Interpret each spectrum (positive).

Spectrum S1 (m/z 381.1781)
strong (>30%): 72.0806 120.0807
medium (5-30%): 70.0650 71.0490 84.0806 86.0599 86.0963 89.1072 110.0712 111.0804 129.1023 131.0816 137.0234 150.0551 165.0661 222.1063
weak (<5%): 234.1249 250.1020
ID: Low-mass fragments fit 131.0816 C5H11N2O2+, 129.1023 C6H13N2O+, 120.0807 C8H10N+, 111.0804 C7H11O+, 110.0712 C5H8N3+, 89.1072 C4H13N2+, 86.0963 C5H12N+, 86.0599 C4H8NO+, 84.0806 C5H10N+, 72.0806 C4H10N+, 71.0490 C4H7O+, 70.0650 C4H8N+. Commonly read as 120.0807 (phenylalanine immonium), 70.0650 (proline immonium), though other structures fit. Tentative formulas, best first: C17H25N4O6+ 0.12. Elutes at 168 s.

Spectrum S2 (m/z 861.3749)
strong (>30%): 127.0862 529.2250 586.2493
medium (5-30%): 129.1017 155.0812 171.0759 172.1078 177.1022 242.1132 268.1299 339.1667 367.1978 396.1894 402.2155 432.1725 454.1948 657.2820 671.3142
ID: Low-mass fragments fit 172.1078 C7H14N3O2+, 171.0759 C7H11N2O3+, 155.0812 C7H11N2O2+, 127.0862 C6H11N2O+. Elutes at 168 s.

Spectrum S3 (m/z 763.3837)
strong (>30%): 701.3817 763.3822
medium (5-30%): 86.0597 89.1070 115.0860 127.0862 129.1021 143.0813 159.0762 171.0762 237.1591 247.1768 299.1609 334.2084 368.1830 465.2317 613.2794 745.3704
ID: Neutral losses: H2O to 745.3704. Low-mass fragments fit 171.0762 C7H11N2O3+, 159.0762 C6H11N2O3+, 143.0813 C6H11N2O2+, 129.1021 C6H13N2O+, 127.0862 C6H11N2O+, 89.1070 C4H13N2+, 86.0597 C4H8NO+. Elutes at 169 s.

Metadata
Species: Burkholderia
MS platform: Orbitrap ID-X
Study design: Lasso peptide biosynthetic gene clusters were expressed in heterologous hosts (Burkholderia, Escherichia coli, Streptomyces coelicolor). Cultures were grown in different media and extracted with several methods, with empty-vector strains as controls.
Medium: M9
Method: Orbitrap ID-X LC-MS/MS
Extract: XAD resin
Study: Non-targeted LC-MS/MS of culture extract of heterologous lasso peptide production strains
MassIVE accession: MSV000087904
